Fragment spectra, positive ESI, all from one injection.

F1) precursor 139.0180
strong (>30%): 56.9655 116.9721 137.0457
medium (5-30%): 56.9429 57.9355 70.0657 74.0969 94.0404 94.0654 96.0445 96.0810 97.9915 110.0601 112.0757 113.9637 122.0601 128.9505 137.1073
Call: Likely inorganic or metal-containing ion. This scan alone may not settle the call. Elutes at 6.0 min.

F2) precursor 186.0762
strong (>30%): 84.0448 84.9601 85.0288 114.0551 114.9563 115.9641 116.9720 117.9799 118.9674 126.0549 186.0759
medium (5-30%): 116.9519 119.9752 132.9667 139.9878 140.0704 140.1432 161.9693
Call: Tentative composition C8H12NO4+. Another ion of the same compound would help confirm this. Much of the strong signal is not assigned to this ion. Elutes at 6.0 min.

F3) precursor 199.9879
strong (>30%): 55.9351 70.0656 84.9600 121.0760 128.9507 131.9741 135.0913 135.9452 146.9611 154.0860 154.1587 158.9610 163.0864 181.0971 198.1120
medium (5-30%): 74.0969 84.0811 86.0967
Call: Likely inorganic or metal-containing ion. This scan alone may not settle the call. Elutes at 6.0 min.

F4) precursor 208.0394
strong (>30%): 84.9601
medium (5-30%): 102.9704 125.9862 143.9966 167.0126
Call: Likely calcium adduct ion: CaC7H10N3O2+. Elutes at 6.1 min.

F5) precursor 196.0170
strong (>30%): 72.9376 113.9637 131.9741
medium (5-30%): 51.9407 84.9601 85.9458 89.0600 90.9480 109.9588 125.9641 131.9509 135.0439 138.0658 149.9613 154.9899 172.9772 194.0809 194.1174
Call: Likely inorganic or metal-containing ion. Elutes at 6.0 min.

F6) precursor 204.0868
strong (>30%): 60.0450 [C2H6NO+]
medium (5-30%): 84.0448 [C4H6NO+] 85.0288 [C4H5O2+] 113.9638 126.0548 [C6H8NO2+] 131.9742 204.0863 [C8H14NO5+ precursor]
Call: Tentative composition C8H14NO5+. This scan alone may not settle the call. Elutes at 6.1 min.

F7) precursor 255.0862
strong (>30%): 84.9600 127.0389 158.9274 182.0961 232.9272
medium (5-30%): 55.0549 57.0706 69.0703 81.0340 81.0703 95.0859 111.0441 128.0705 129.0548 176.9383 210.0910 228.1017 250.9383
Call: Tentative composition C12H15O6+. Elutes at 6.1 min.

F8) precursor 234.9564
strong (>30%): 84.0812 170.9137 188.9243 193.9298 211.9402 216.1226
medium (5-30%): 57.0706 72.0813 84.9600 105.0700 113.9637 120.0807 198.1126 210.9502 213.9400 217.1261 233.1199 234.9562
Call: Likely iron adduct ion: FeC5H8N2O3Cl+. Elutes at 6.1 min.

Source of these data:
Source: Mus musculus
Mass spectrometer: Q Exactive Plus
Sample: material: liver; health: acute Chagas disease; method: C8 column, positive mode, Q Exactive Plus; time: 17 days after infection; treatment: infected, carnitine; strain: C3H/HeJ
Study: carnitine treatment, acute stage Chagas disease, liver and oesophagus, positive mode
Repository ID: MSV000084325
